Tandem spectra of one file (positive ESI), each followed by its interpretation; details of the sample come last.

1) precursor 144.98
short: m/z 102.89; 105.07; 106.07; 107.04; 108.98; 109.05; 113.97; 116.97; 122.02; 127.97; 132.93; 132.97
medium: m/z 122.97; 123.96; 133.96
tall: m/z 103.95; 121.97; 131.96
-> Reads as inorganic or metal-containing ion. Confidence 0.80. Elutes at 13.1 min.

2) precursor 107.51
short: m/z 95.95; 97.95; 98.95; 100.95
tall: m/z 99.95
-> Reads as inorganic or metal-containing ion. Confidence 0.80. Elutes at 12.4 min.

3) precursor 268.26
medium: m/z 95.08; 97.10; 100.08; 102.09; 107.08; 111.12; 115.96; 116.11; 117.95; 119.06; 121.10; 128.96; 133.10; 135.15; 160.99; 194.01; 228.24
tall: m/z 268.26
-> Best ion formula, uncertain: C17H34NO+. Elutes at 13.5 min.

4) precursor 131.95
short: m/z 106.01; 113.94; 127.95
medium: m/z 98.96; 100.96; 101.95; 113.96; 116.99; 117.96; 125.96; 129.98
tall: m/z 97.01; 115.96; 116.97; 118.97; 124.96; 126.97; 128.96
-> Reads as inorganic or metal-containing ion. Confidence 0.80. Elutes at 13.6 min.

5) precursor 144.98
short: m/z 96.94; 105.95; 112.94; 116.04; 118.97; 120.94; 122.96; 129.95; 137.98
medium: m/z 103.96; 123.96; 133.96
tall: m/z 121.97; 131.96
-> Reads as inorganic or metal-containing ion. Confidence 0.80. Elutes at 13.6 min.

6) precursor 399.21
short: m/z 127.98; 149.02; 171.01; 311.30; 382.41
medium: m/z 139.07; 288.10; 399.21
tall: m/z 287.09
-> Best ion formula, uncertain: C22H32NaO5+. This scan alone may not settle the call. Confidence 0.74. Elutes at 13.6 min.

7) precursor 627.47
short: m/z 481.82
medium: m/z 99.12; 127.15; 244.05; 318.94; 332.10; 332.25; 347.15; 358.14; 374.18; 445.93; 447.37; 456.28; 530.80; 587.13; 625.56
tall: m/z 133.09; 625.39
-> Likely formula C32H66O11 ([M+H]+, ion C32H67O11+). Elutes at 12.7 min.

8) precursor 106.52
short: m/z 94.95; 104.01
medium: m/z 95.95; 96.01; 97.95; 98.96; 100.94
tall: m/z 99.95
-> Reads as inorganic or metal-containing ion. Confidence 0.80. Elutes at 13.1 min.

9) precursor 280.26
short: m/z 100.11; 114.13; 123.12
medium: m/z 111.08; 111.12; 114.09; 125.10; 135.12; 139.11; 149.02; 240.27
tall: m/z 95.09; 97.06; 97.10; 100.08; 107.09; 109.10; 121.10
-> Best ion formula, uncertain: C18H34NO+. This scan alone may not settle the call. Confidence 0.54. Elutes at 13.9 min.

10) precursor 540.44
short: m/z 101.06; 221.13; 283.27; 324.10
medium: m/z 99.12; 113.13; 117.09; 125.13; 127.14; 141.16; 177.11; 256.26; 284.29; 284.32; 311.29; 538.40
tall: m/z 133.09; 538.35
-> Best ion formula, uncertain: C28H62NO8+. This scan alone may not settle the call. Confidence 0.67. Elutes at 14.0 min.

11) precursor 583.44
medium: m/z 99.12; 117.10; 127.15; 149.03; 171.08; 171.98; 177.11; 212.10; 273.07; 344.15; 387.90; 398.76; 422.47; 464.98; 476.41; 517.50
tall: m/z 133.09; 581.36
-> Best ion formula, uncertain: C30H63O10+. This scan alone may not settle the call. Elutes at 12.8 min.

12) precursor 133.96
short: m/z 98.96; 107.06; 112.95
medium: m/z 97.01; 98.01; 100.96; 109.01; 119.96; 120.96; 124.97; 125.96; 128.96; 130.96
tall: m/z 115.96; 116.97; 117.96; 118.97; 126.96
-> Reads as inorganic or metal-containing ion. Confidence 0.80. Elutes at 13.4 min.

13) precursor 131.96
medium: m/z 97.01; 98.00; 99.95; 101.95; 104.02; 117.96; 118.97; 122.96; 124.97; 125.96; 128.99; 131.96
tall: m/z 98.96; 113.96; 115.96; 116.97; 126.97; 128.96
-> Reads as inorganic or metal-containing ion. Confidence 0.80. Elutes at 12.1 min.

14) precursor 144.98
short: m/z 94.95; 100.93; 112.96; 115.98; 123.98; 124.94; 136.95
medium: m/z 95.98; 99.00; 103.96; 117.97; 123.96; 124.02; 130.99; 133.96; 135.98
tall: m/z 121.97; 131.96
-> Reads as inorganic or metal-containing ion. Confidence 0.80. Elutes at 12.0 min.

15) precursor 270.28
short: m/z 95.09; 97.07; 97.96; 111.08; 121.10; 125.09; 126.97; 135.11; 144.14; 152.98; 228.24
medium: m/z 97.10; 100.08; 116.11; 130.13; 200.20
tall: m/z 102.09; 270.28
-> Best ion formula, uncertain: C17H36NO+. Confidence 0.65. Elutes at 13.8 min.

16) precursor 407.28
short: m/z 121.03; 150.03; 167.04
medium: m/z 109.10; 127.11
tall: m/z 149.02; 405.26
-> Best ion formula, uncertain: C24H39O5+. Confidence 0.61. Elutes at 13.5 min.

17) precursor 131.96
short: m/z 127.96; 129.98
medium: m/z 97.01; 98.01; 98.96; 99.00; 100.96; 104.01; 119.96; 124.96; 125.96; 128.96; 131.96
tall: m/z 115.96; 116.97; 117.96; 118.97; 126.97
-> Reads as inorganic or metal-containing ion. Confidence 0.80. Elutes at 14.1 min.

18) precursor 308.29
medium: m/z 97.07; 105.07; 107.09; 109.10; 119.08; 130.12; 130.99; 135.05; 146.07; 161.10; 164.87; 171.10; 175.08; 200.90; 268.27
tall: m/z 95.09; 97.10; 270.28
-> Tentatively the lipid FA 20:2 amide (C20H37NO, [M+H]+). This scan alone may not settle the call. Confidence 0.51. Elutes at 13.9 min.

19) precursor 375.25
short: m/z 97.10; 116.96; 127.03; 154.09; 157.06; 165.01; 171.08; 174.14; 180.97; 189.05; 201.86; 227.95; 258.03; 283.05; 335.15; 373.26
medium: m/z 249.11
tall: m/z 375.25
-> Best ion formula, uncertain: C21H36NaO4+. Another ion of the same compound would help confirm this. Elutes at 12.6 min.

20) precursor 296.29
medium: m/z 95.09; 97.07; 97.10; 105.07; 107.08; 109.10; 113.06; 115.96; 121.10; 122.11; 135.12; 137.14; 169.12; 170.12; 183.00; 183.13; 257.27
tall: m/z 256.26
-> Best ion formula, uncertain: C19H38NO+. Confidence 0.59. Elutes at 14.1 min.

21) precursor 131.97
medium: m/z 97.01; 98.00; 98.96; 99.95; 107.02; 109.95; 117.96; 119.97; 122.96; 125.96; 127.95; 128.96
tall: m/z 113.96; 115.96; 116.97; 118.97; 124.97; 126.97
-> Reads as inorganic or metal-containing ion. Confidence 0.80. Elutes at 12.1 min.

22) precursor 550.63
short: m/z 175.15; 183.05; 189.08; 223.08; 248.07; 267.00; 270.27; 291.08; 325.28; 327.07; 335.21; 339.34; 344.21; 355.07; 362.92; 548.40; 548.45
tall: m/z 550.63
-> Reads as siloxane background ion. This scan alone may not settle the call. Confidence 0.92. Elutes at 14.1 min.

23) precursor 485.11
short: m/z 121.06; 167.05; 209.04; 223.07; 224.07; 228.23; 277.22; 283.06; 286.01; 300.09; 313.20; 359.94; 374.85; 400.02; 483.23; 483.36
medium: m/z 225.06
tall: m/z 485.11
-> Best ion formula, uncertain: C23H21F3N2NaO3S+. Another ion of the same compound would help confirm this. Confidence 0.87. Elutes at 13.3 min.

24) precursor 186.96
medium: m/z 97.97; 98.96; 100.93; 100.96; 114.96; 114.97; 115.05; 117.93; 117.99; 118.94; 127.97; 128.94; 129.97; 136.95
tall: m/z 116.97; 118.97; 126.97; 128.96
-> Reads as inorganic or metal-containing ion. Confidence 0.80. Elutes at 12.9 min.

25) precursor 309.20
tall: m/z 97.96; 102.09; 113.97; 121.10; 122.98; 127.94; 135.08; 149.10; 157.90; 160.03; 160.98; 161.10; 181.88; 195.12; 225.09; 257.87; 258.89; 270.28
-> Best ion formula, uncertain: C16H30NaO4+. Another ion of the same compound would help confirm this. Elutes at 12.8 min.

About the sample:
Instrument: compact
Preparation in this study: Cultures grown on Cheese Curd Agar, extracted with acetonitrile, analysed by LC-MS/MS on a Bruker compact instrument.
Extract: acetonitrile
Method: LC-MS/MS, Bruker compact
Run type: medium control
Medium: Cheese Curd Agar
Study: 20200304 WT laeA P.solitum extracts
Tags: fungi, laeA
Accession: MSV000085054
